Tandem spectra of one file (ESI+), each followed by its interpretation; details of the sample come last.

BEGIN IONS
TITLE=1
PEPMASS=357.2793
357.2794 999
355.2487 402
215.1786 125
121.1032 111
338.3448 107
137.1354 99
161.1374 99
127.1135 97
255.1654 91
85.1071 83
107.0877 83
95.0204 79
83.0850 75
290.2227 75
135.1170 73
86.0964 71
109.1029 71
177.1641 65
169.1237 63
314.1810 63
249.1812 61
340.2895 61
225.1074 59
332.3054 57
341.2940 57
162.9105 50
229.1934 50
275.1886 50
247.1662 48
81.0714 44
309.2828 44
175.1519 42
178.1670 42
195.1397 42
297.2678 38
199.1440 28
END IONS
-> By mass alone: 169.1237 C10H17O2+, 135.1170 C10H15+, 86.0964 C5H12N+, 83.0850 C6H11+. Often a marker: 86.0964 (leucine or isoleucine immonium); isomers are possible. It comes off at 706 s.

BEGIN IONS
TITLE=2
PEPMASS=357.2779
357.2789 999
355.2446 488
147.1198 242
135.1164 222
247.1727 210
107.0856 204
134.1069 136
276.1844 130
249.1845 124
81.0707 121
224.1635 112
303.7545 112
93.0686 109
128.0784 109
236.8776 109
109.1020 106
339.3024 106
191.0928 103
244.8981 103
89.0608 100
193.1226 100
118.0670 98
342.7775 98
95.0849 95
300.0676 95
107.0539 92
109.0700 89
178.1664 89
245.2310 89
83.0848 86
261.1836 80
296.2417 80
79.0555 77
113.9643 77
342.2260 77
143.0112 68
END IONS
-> The ion is C24H37O2+. A better scan would help confirm this. It comes off at 707 s.

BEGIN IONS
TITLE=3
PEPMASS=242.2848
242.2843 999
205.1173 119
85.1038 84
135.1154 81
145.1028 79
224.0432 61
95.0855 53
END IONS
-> Tentative composition C16H36N+. It comes off at 708 s.

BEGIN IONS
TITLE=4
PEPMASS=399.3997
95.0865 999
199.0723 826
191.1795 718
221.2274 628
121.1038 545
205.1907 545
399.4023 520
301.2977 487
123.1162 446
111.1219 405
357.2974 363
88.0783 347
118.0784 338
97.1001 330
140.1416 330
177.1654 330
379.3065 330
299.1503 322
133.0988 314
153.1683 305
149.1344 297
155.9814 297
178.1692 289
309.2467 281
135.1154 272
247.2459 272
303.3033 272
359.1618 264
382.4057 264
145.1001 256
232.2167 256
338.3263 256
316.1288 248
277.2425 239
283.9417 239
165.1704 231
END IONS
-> The ion is C29H51+. A better scan would help confirm this. Some main peaks are unassigned, so the spectrum may be mixed. It comes off at 710 s.

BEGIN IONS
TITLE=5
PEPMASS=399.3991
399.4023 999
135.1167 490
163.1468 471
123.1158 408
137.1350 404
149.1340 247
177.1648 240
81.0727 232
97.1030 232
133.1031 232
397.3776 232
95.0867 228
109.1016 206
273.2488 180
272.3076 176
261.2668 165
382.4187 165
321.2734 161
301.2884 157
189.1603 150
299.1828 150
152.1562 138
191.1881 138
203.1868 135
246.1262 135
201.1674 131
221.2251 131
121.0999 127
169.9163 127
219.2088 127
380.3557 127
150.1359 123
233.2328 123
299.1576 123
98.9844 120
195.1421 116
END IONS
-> The ion is C29H51+. A better scan would help confirm this. It comes off at 711 s.

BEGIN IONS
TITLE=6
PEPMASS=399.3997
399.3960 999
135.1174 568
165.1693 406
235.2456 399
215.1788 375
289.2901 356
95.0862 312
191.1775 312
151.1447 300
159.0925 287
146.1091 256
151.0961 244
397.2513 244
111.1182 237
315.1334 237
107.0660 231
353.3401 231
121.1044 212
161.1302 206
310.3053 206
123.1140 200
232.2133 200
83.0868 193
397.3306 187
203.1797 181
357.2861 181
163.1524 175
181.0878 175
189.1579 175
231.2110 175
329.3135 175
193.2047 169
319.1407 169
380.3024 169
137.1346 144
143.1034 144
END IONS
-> The ion is C29H51+. A better scan would help confirm this. It comes off at 712 s.

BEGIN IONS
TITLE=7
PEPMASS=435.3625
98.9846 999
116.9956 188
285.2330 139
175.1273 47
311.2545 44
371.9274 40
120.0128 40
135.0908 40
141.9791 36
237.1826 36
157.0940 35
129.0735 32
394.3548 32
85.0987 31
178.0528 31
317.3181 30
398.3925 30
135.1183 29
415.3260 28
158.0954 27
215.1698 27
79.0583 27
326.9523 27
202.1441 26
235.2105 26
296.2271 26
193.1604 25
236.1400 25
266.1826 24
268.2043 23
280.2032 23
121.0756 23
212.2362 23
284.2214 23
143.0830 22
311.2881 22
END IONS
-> Tentatively Tris(2-ethylhexyl)phosphate, CCCCC(CC)COP(=O)(OCC(CC)CCCC)OCC(CC)CCCC (C24H51O4P, [M+H]+). A better scan would help confirm this. Confidence 0.57. It comes off at 714 s.
Ranked candidates for C24H51O4P [M+H]+: Tris(2-ethylhexyl)phosphate, CCCCC(CC)COP(=O)(OCC(CC)CCCC)OCC(CC)CCCC (0.57) | trioctyl phosphate, CCCCCCCCOP(=O)(OCCCCCCCC)OCCCCCCCC (0.03) | didodecyl hydrogen phosphate, CCCCCCCCCCCCOP(=O)(O)OCCCCCCCCCCCC (0.03) | none of these (0.37)
Peak assignments: m/z 98.9846 H4O4P+

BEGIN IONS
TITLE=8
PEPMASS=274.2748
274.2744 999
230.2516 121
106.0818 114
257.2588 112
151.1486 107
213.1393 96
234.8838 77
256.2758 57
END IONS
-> Tentative composition C16H36NO2+. It comes off at 721 s.

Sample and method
Organism: Homo sapiens
Mass spectrometer: maXis
Sample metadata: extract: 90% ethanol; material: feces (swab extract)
Dataset: AMG 500 09202016
Tags: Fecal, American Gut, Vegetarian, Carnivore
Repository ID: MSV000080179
